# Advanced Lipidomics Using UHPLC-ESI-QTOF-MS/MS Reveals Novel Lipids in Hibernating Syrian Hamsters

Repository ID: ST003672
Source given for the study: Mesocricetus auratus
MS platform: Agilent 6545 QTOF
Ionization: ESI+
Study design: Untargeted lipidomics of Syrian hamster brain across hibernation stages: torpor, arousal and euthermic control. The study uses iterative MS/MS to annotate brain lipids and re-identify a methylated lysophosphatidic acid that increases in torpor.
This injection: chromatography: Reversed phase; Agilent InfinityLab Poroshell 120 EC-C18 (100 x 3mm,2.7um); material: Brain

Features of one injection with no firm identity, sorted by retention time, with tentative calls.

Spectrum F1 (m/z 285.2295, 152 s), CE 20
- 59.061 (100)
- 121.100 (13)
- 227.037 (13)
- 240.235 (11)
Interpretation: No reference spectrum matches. Tentative formulas, best first: C19H29N2+ (score 0.23, explains 61%). Low-mass fragments fit 59.061 C2H7N2+.

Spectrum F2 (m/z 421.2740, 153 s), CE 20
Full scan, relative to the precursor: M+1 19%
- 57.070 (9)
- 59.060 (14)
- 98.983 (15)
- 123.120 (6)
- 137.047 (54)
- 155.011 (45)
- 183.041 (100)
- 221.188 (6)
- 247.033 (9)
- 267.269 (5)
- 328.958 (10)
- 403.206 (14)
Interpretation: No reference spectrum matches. Formula: undetermined. Low-mass fragments fit 59.060 C2H7N2+, 57.070 C4H9+.

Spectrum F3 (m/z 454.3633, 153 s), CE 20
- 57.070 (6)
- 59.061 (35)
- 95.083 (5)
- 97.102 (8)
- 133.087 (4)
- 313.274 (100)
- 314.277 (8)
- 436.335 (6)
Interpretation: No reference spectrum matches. Tentative formulas, best first: C25H48N3O4+ (score 0.27, explains 78%). Low-mass fragments fit 97.102 C7H13+, 59.061 C2H7N2+, 57.070 C4H9+. The spectrum may be mixed.

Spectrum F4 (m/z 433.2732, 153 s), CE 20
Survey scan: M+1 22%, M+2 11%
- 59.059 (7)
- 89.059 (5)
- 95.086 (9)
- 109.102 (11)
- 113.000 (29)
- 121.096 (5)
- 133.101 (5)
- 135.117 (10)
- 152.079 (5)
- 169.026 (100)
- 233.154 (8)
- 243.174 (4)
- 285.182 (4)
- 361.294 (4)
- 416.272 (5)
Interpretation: Ion formula probably C22H42O6P+. Another ion of the same compound would help confirm this.
Fragment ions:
- 95.086 C7H11+
- 109.102 C8H13+
- 113.000 CH6O4P+
- 133.101 C10H13+
- 135.117 C10H15+
- 233.154 C15H21O2+

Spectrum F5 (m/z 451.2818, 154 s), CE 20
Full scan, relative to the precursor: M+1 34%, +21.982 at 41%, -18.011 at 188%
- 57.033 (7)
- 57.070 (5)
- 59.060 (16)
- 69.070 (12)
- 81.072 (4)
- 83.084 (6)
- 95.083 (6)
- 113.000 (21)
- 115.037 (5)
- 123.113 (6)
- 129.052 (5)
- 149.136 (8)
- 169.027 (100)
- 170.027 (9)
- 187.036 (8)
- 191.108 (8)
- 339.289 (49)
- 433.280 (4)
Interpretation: Likely formula C22H43O7P ([M+H]+, ion C22H44O7P+).
Ranked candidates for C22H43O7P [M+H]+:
- CCCCCCCCC=CCCCCCCCC(=O)OCC(O)COP(=O)(O)OC 50%
- CCCCCCCCC=CCCCCCCCC(=O)OC(CO)COP(=O)(O)OC 7%
- something else 43%
Fragment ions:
- 57.033 C3H5O+
- 57.070 C4H9+
- 69.070 C5H9+
- 81.072 C6H9+
- 83.084 C6H11+
- 113.000 CH6O4P+
- 187.036 C4H12O6P+
- 191.108 C12H15O2+
- 339.289 C21H39O3+

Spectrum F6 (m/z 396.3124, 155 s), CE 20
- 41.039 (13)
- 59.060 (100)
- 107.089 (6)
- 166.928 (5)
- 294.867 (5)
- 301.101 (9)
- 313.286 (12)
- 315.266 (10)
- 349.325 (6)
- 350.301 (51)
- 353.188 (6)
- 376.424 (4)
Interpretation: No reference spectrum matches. Formula: undetermined. Low-mass fragments fit 59.060 C2H7N2+, 41.039 C3H5+.

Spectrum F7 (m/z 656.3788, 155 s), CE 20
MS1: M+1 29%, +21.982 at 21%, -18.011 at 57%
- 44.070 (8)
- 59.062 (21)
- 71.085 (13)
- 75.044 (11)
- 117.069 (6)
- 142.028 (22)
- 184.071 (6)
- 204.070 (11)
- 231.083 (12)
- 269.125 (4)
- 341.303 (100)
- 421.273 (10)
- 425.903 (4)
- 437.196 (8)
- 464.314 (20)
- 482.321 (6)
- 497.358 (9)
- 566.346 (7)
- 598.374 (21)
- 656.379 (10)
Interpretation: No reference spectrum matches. Formula: undetermined. Low-mass fragments fit 75.044 C3H7O2+, 71.085 C5H11+, 59.062 C2H7N2+.

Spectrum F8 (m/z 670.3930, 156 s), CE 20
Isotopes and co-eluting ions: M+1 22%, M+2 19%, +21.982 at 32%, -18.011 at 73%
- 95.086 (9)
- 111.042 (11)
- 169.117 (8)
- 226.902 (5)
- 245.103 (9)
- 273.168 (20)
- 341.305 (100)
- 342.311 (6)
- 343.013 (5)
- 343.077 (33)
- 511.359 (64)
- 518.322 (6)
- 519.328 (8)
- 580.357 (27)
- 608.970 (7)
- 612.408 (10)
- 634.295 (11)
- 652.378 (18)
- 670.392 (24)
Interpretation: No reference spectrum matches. Tentative formulas, best first: C31H61NO12P+ (score 0.32, explains 85%); C38H56NO9+ (score 0.10, explains 85%). Precursor loses H2O to 652.378.

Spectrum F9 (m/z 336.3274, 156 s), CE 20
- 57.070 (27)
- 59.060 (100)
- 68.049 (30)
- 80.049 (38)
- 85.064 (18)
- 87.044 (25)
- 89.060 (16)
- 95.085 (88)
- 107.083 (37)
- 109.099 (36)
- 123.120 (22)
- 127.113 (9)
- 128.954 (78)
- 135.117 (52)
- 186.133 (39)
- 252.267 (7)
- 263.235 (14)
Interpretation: Ion formula probably C22H42NO+. This spectrum alone may not be enough to confirm it. Much of the strong signal is not assigned to this ion.

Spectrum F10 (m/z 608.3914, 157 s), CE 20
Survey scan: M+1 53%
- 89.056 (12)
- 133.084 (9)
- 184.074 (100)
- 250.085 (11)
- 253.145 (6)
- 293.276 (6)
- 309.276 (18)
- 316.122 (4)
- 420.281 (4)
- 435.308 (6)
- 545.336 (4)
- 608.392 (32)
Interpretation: Ion formula C30H59NO9P+; adduct and structure open. Likely class: Glycerophospholipids. This scan alone may not settle the call.
Fragment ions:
- 309.276 C20H37O2+
- 608.392 precursor

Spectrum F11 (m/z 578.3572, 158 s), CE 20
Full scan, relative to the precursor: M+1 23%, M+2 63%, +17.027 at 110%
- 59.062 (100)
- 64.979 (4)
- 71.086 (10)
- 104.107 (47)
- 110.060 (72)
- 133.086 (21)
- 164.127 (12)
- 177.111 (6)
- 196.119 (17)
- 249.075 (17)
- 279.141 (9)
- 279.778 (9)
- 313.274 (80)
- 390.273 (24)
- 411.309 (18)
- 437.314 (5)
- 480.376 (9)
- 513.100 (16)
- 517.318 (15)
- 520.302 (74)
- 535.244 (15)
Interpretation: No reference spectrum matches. Formula: undetermined. Low-mass fragments fit 164.127 C7H18NO3+, 104.107 C5H14NO+, 71.086 C5H11+, 59.062 C2H7N2+. Commonly read as 104.107 (choline), though other structures fit.

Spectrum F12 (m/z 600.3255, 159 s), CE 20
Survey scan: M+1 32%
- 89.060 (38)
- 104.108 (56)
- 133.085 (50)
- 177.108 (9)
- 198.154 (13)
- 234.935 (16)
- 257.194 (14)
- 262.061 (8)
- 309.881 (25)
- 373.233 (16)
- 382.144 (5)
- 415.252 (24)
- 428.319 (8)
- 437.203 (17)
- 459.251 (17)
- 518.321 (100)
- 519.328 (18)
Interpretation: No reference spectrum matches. Formula: undetermined. Low-mass fragments fit 104.108 C5H14NO+, 89.060 C4H9O2+. Commonly read as 104.108 (choline), 89.060 (polyethylene glycol unit), though other structures fit.

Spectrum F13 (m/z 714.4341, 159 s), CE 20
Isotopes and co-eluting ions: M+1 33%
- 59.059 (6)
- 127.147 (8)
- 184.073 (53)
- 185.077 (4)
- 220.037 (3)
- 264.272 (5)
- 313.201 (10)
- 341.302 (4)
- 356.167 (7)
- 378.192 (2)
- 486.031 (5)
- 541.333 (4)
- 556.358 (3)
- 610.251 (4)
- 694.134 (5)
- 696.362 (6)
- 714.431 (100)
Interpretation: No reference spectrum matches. Formula: undetermined. Low-mass fragments fit 127.147 C9H19+, 59.059 C2H7N2+.

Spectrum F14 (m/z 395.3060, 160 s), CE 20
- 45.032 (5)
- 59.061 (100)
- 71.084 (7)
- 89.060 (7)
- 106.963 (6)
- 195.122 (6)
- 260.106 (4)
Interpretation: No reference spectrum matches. Formula: undetermined. Low-mass fragments fit 89.060 C4H9O2+, 71.084 C5H11+, 59.061 C2H7N2+, 45.032 C2H5O+.

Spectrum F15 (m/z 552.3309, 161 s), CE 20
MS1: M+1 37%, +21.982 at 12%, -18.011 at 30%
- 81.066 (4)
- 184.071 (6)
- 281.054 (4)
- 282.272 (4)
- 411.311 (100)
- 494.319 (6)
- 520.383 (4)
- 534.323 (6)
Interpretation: Ion formula probably C26H51NO9P+. Likely class: Glycerophospholipids.
Fragment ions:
- 184.071 C5H15NO4P+
- 281.054 C13H14O5P+
- 411.311 C24H43O5+
- 494.319 C24H49NO7P+
- 534.323 C26H49NO8P+

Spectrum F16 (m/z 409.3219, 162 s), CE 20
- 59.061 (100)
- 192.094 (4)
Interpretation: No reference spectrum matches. Tentative formulas, best first: C27H41N2O+ (score 0.82, explains 79%). The first would be C27H40N2O as [M+H]+. Low-mass fragments fit 59.061 C2H7N2+.

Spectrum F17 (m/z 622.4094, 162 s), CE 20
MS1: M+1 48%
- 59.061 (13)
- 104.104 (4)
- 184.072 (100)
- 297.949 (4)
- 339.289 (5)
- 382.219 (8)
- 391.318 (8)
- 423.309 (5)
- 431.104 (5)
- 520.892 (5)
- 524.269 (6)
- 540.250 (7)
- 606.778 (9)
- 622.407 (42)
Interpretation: Tentatively the lipid PC 23:1;O (C31H60NO9P, [M+H]+). This scan alone may not settle the call.
Fragment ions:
- 184.072 C5H15NO4P+
- 339.289 C21H39O3+
- 391.318 C25H43O3+
- 423.309 C25H43O5+
- 622.407 precursor

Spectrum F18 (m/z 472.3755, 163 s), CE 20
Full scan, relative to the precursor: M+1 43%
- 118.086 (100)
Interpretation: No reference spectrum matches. Tentative formulas, best first: C25H50N3O5+ (score 0.34, explains 76%). Low-mass fragments fit 118.086 C5H12NO2+.

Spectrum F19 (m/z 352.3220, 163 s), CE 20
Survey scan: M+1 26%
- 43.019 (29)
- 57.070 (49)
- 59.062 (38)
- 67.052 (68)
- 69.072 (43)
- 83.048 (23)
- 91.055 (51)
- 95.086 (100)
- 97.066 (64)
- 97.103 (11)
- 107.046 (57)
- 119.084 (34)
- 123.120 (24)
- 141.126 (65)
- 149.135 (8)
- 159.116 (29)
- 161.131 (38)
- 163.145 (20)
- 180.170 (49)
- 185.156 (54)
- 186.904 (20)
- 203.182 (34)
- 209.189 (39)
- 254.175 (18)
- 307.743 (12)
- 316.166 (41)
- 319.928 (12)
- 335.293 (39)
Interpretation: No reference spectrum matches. Formula: undetermined. Precursor loses NH3 to 335.293. Low-mass fragments fit 95.086 C7H11+, 59.062 C2H7N2+, 57.070 C4H9+, 43.019 C2H3O+.
